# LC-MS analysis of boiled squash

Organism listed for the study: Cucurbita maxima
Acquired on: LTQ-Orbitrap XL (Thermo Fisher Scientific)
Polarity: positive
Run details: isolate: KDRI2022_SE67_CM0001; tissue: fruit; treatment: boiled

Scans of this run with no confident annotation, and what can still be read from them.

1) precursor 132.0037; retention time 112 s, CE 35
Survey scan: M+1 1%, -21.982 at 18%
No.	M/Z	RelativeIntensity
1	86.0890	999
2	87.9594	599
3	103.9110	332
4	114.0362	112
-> Reads as inorganic or metal-containing ion. A better scan would help confirm this.

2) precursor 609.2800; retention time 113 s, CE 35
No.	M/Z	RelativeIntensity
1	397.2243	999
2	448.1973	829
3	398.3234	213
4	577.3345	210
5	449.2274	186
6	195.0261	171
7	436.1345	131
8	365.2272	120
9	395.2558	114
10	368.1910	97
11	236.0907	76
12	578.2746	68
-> [M+H]+ of C33H40N2O9; best candidate, uncertain: Reserpine, COC(=O)C1C2CC3c4[nH]c5cc(OC)ccc5c4CCN3CC2CC(OC(=O)c2cc(OC)c(OC)c(OC)c2)C1OC. A better scan would help confirm this.
Peak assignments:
  195.0261 = C4H7N2O7+
  236.0907 = C12H14NO4+
  368.1910 = C15H30NO9+
  448.1973 = C23H30NO8+
  449.2274 = C23H33N2O7+
Chance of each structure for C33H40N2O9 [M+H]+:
  Reserpine, COC(=O)C1C2CC3c4[nH]c5cc(OC)ccc5c4CCN3CC2CC(OC(=O)c2cc(OC)c(OC)c(OC)c2)C1OC: 0.58
  Methoserpidine, COC(=O)C1C2CC3c4[nH]c5ccc(OC)cc5c4CCN3CC2CC(OC(=O)c2cc(OC)c(OC)c(OC)c2)C1OC: 0.08
  not listed: 0.34

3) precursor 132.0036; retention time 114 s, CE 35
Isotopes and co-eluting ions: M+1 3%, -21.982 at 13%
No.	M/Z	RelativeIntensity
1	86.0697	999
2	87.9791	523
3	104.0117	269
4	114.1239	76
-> Reads as inorganic or metal-containing ion. A better scan would help confirm this.

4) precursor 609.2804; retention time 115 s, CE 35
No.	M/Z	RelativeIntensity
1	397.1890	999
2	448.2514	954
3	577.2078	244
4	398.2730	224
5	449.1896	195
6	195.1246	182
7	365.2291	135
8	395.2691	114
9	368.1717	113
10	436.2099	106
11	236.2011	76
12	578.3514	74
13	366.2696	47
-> [M+H]+ of C33H40N2O9; best candidate, uncertain: Reserpine, COC(=O)C1C2CC3c4[nH]c5cc(OC)ccc5c4CCN3CC2CC(OC(=O)c2cc(OC)c(OC)c(OC)c2)C1OC. A better scan would help confirm this.
Peak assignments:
  236.2011 = C15H26NO+
  368.1717 = C18H26NO7+
  395.2691 = C25H35N2O2+
  436.2099 = C26H30NO5+
  449.1896 = C22H29N2O8+
Chance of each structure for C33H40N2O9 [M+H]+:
  Reserpine, COC(=O)C1C2CC3c4[nH]c5cc(OC)ccc5c4CCN3CC2CC(OC(=O)c2cc(OC)c(OC)c(OC)c2)C1OC: 0.50
  Methoserpidine, COC(=O)C1C2CC3c4[nH]c5ccc(OC)cc5c4CCN3CC2CC(OC(=O)c2cc(OC)c(OC)c(OC)c2)C1OC: 0.19
  not listed: 0.31

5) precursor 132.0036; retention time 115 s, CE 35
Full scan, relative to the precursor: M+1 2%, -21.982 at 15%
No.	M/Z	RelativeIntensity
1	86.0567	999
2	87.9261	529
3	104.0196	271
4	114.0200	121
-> Reads as inorganic or metal-containing ion. A better scan would help confirm this.

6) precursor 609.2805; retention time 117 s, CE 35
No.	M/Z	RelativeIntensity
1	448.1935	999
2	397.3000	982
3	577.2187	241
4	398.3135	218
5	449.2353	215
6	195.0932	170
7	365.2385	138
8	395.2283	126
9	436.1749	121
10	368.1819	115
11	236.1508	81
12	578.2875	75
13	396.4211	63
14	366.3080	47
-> Ion formula probably C33H41N2O9+. A better scan would help confirm this.

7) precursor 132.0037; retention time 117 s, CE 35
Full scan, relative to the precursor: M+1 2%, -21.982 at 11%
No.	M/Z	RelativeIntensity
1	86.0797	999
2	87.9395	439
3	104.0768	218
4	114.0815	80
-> Reads as inorganic or metal-containing ion. A better scan would help confirm this.

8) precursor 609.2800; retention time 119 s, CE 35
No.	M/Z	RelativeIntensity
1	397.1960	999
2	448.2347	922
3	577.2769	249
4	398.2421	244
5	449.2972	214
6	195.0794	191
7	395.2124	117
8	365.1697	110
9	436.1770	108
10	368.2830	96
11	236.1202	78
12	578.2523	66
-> [M+H]+ of C33H40N2O9; best candidate, uncertain: Reserpine, COC(=O)C1C2CC3c4[nH]c5cc(OC)ccc5c4CCN3CC2CC(OC(=O)c2cc(OC)c(OC)c(OC)c2)C1OC. A better scan would help confirm this.
Peak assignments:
  195.0794 = C14H11O+
  365.1697 = C18H25N2O6+
  395.2124 = C27H27N2O+
  436.1770 = C25H26NO6+
  448.2347 = C24H34NO7+
Chance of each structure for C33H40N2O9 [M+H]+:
  Reserpine, COC(=O)C1C2CC3c4[nH]c5cc(OC)ccc5c4CCN3CC2CC(OC(=O)c2cc(OC)c(OC)c(OC)c2)C1OC: 0.50
  Methoserpidine, COC(=O)C1C2CC3c4[nH]c5ccc(OC)cc5c4CCN3CC2CC(OC(=O)c2cc(OC)c(OC)c(OC)c2)C1OC: 0.19
  not listed: 0.31

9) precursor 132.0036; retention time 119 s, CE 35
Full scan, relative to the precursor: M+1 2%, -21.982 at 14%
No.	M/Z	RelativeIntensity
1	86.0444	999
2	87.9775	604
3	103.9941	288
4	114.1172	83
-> Reads as inorganic or metal-containing ion. A better scan would help confirm this.

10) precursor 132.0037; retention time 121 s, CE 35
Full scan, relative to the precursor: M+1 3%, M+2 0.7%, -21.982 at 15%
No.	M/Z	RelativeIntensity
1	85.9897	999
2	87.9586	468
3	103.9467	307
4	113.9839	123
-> Reads as inorganic or metal-containing ion. A better scan would help confirm this.

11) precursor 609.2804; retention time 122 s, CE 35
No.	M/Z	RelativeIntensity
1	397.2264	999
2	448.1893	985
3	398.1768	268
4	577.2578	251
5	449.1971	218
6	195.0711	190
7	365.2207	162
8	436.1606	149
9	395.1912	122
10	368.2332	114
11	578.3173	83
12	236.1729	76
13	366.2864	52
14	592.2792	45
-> [M+H]+ of C33H40N2O9; best candidate, uncertain: Reserpine, COC(=O)C1C2CC3c4[nH]c5cc(OC)ccc5c4CCN3CC2CC(OC(=O)c2cc(OC)c(OC)c(OC)c2)C1OC.
Peak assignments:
  365.2207 = C23H29N2O2+
  397.2264 = C27H29N2O+
  398.1768 = C26H24NO3+
  436.1606 = C21H26NO9+
  448.1893 = C30H26NO3+
  449.1971 = C27H29O6+
  577.2578 = C32H37N2O8+
Chance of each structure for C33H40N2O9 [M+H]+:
  Reserpine, COC(=O)C1C2CC3c4[nH]c5cc(OC)ccc5c4CCN3CC2CC(OC(=O)c2cc(OC)c(OC)c(OC)c2)C1OC: 0.62
  Methoserpidine, COC(=O)C1C2CC3c4[nH]c5ccc(OC)cc5c4CCN3CC2CC(OC(=O)c2cc(OC)c(OC)c(OC)c2)C1OC: 0.10
  not listed: 0.28

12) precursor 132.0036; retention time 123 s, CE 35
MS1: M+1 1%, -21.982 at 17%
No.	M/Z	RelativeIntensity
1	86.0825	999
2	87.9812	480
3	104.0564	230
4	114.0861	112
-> Reads as inorganic or metal-containing ion. A better scan would help confirm this.

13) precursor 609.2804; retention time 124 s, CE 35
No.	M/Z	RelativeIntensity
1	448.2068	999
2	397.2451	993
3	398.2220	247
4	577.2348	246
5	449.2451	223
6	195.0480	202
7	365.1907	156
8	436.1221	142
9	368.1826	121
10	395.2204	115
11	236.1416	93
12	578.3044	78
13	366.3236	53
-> [M+H]+ of C33H40N2O9; best candidate, uncertain: Reserpine, COC(=O)C1C2CC3c4[nH]c5cc(OC)ccc5c4CCN3CC2CC(OC(=O)c2cc(OC)c(OC)c(OC)c2)C1OC. A better scan would help confirm this.
Peak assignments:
  195.0480 = C6H11O7+
  236.1416 = C17H18N+
Chance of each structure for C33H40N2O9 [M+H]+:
  Reserpine, COC(=O)C1C2CC3c4[nH]c5cc(OC)ccc5c4CCN3CC2CC(OC(=O)c2cc(OC)c(OC)c(OC)c2)C1OC: 0.58
  Methoserpidine, COC(=O)C1C2CC3c4[nH]c5ccc(OC)cc5c4CCN3CC2CC(OC(=O)c2cc(OC)c(OC)c(OC)c2)C1OC: 0.08
  not listed: 0.34

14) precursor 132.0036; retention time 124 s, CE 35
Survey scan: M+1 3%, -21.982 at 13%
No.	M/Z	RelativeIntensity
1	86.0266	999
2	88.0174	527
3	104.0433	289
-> Reads as inorganic or metal-containing ion. A better scan would help confirm this.

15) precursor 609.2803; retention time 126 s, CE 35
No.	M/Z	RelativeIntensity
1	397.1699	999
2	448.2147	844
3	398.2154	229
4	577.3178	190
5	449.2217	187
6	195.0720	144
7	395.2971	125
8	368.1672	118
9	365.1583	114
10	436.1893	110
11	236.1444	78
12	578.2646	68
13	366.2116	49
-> [M+H]+ of C33H40N2O9; best candidate, uncertain: Reserpine, COC(=O)C1C2CC3c4[nH]c5cc(OC)ccc5c4CCN3CC2CC(OC(=O)c2cc(OC)c(OC)c(OC)c2)C1OC. A better scan would help confirm this.
Peak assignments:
  236.1444 = C17H18N+
  366.2116 = C16H32NO8+
  449.2217 = C30H29N2O2+
Chance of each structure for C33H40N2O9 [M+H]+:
  Reserpine, COC(=O)C1C2CC3c4[nH]c5cc(OC)ccc5c4CCN3CC2CC(OC(=O)c2cc(OC)c(OC)c(OC)c2)C1OC: 0.52
  Methoserpidine, COC(=O)C1C2CC3c4[nH]c5ccc(OC)cc5c4CCN3CC2CC(OC(=O)c2cc(OC)c(OC)c(OC)c2)C1OC: 0.23
  not listed: 0.25

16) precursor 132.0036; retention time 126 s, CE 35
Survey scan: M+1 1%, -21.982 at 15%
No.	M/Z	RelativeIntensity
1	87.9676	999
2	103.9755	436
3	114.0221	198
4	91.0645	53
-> Reads as inorganic or metal-containing ion. A better scan would help confirm this.

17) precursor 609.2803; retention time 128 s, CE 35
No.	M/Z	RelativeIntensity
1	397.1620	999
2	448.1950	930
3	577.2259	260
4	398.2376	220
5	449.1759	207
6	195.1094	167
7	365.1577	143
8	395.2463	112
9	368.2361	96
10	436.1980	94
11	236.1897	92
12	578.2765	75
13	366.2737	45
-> [M+H]+ of C33H40N2O9; best candidate, uncertain: Reserpine, COC(=O)C1C2CC3c4[nH]c5cc(OC)ccc5c4CCN3CC2CC(OC(=O)c2cc(OC)c(OC)c(OC)c2)C1OC.
Peak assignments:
  368.2361 = C27H30N+
  436.1980 = C22H30NO8+
  449.1759 = C30H25O4+
Chance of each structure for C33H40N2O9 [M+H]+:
  Reserpine, COC(=O)C1C2CC3c4[nH]c5cc(OC)ccc5c4CCN3CC2CC(OC(=O)c2cc(OC)c(OC)c(OC)c2)C1OC: 0.62
  not listed: 0.38

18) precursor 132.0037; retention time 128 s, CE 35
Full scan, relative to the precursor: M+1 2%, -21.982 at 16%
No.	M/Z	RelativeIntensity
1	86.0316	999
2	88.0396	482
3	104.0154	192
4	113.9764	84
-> Reads as inorganic or metal-containing ion. A better scan would help confirm this.

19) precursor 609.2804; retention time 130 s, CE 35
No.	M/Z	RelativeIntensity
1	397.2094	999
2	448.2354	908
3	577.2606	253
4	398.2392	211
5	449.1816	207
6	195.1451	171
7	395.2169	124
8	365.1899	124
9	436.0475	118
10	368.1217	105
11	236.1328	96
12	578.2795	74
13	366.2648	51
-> [M+H]+ of C33H40N2O9; best candidate, uncertain: Reserpine, COC(=O)C1C2CC3c4[nH]c5cc(OC)ccc5c4CCN3CC2CC(OC(=O)c2cc(OC)c(OC)c(OC)c2)C1OC.
Peak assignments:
  395.2169 = C20H31N2O6+
  448.2354 = C24H34NO7+
  449.1816 = C23H29O9+
Chance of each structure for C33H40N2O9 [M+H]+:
  Reserpine, COC(=O)C1C2CC3c4[nH]c5cc(OC)ccc5c4CCN3CC2CC(OC(=O)c2cc(OC)c(OC)c(OC)c2)C1OC: 0.56
  Methoserpidine, COC(=O)C1C2CC3c4[nH]c5ccc(OC)cc5c4CCN3CC2CC(OC(=O)c2cc(OC)c(OC)c(OC)c2)C1OC: 0.20
  not listed: 0.24

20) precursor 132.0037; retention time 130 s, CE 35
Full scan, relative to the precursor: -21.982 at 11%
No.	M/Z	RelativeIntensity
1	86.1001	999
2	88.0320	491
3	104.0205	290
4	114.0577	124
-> Reads as inorganic or metal-containing ion. A better scan would help confirm this.

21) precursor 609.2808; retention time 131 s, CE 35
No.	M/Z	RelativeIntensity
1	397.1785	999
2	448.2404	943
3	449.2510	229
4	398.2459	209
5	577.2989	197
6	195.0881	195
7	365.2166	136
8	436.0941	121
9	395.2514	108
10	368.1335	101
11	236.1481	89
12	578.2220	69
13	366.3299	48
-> [M+H]+ of C33H40N2O9; best candidate, uncertain: Reserpine, COC(=O)C1C2CC3c4[nH]c5cc(OC)ccc5c4CCN3CC2CC(OC(=O)c2cc(OC)c(OC)c(OC)c2)C1OC. A better scan would help confirm this.
Peak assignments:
  195.0881 = C7H15O6+
  236.1481 = C10H22NO5+
  365.2166 = C17H33O8+
  368.1335 = C17H22NO8+
  398.2459 = C28H32NO+
Chance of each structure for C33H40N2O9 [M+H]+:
  Reserpine, COC(=O)C1C2CC3c4[nH]c5cc(OC)ccc5c4CCN3CC2CC(OC(=O)c2cc(OC)c(OC)c(OC)c2)C1OC: 0.52
  Methoserpidine, COC(=O)C1C2CC3c4[nH]c5ccc(OC)cc5c4CCN3CC2CC(OC(=O)c2cc(OC)c(OC)c(OC)c2)C1OC: 0.08
  not listed: 0.40

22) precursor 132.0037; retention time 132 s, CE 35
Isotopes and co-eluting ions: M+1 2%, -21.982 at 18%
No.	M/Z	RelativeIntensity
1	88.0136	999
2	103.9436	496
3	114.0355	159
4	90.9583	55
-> Reads as inorganic or metal-containing ion. A better scan would help confirm this.
